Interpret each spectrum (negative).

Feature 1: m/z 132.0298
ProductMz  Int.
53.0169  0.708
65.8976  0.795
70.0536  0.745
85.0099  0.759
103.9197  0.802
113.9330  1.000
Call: Best ion formula, uncertain: C4H6NO4-. The spectrum may be mixed. Elutes at 7.2 min. Energy setting: 40.

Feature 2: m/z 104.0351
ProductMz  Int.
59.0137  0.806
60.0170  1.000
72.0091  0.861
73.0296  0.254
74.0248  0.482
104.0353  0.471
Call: The ion is C3H6NO3-. Estimated probability 1.00. The spectrum may be mixed. Elutes at 8.5 min. Energy setting: 40.
Assigned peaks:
59.0137 C2H3O2- (CH3NO lost)
72.0091 C2H2NO2- (CH4O lost)
74.0248 C2H4NO2- (CH2O lost)
104.0353 C3H6NO3- (precursor)

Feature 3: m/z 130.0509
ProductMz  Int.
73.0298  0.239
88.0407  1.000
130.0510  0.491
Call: The ion is C5H8NO3-. This scan alone may not settle the call. Estimated probability 0.98. The spectrum may be mixed. Elutes at 9.2 min. Energy setting: 40.
Assigned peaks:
73.0298 C3H5O2- (C2H3NO lost)
88.0407 C3H6NO2- (C2H2O lost)
130.0510 C5H8NO3- (precursor)

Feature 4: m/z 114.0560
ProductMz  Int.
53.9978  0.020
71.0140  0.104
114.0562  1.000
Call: Ion C5H8NO2-, likely [M-H]- of C5H9NO2; structure open. Class: Carboxylic acids and derivatives. This scan alone may not settle the call. Estimated probability 0.92. Elutes at 15.0 min. Energy setting: 40.
Ranked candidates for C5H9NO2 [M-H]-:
4-methylazetidine-2-carboxylic acid, CC1CC(C(=O)O)N1 0.08
Allylglycine, C=CCC(N)C(=O)O 0.03
none of these 0.89
Assigned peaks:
53.9978 C2NO- (C3H8O lost)
71.0140 C3H3O2- (C2H5N lost)
114.0562 C5H8NO2- (precursor)

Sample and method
Sample origin: Mus musculus
MS platform: Thermo Q Exactive Orbitrap
Genotype: myeloid Arg1 knockout (LysM-Cre; Arg1fl/fl)
Material: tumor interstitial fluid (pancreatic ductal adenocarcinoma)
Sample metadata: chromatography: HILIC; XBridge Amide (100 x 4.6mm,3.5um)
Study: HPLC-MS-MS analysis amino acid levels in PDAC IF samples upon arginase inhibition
